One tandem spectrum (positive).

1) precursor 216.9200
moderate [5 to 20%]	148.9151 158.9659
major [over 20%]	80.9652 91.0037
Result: Reads as inorganic or metal-containing ion. This scan alone may not settle the call. Estimated probability 0.78. tR 1.8 min.

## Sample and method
Sample origin: Homo sapiens
Instrument: LTQ Orbitrap Velos (Thermo Scientific)
Material: maternal plasma
Title: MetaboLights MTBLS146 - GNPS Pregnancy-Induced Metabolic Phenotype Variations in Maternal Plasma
